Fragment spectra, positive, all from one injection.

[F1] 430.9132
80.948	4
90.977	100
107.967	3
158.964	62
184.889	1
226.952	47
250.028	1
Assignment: Probably not a sample metabolite as such: salt cluster ion, C6H6O12Na7+. Confidence 0.84. Observed at 709 s.

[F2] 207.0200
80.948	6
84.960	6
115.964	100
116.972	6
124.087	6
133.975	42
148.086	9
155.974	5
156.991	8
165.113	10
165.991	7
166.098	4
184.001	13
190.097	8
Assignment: Reads as inorganic or metal-containing ion. A better scan would help confirm this. Confidence 0.78. Observed at 710 s.

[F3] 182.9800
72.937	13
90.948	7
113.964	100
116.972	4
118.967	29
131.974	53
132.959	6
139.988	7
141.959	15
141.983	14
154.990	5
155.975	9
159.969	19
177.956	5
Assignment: Reads as inorganic or metal-containing ion. Confidence 0.80. Observed at 709 s.

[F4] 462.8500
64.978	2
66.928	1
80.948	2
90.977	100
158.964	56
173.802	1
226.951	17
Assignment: Probably not a sample metabolite as such: salt cluster ion, C4H8O10Cl2Na6K+. Confidence 0.87. Observed at 707 s.

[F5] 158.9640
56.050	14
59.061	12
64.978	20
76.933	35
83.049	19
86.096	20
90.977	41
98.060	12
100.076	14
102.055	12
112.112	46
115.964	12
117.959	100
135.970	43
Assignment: Reads as inorganic or metal-containing ion. A better scan would help confirm this. Confidence 0.78. Observed at 710 s.

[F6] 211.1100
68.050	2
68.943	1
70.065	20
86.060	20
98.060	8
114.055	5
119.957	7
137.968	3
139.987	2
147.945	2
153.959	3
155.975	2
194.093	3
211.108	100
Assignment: Ion C10H15N2O3+, likely [M+H]+ of C10H14N2O3; structure open. Likely class: Carboxylic acids and derivatives. Confidence 0.79. Observed at 710 s.
Peak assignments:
  68.050: C4H6N+
  70.065: C4H8N+
  86.060: C4H8NO+
  98.060: C5H8NO+
  114.055: C5H8NO2+
  211.108: C10H15N2O3+ precursor
Chance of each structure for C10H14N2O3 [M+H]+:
  Cyclic-Pro-hyp, O=C1C2CC(O)CN2C(=O)C2CCCN12 13%
  Pelopurin A, O=C1C2CCCN2C(=O)C2(O)CCCN12 3%
  not listed 84%

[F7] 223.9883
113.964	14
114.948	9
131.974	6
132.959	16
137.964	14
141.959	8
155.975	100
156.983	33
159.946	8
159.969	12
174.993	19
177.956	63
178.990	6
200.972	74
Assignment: Reads as inorganic or metal-containing ion. Confidence 0.80. Observed at 707 s.

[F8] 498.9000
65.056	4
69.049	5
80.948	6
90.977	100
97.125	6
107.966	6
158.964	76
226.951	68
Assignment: Probably not a sample metabolite as such: salt cluster ion, C7H3O10F6Na6+. Confidence 0.96. Observed at 709 s.

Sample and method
Instrument: Q Exactive
Method: C18 RP-UHPLC positive mode, Q Exactive
Run type: blank
Project: SEED Grants - - Urine
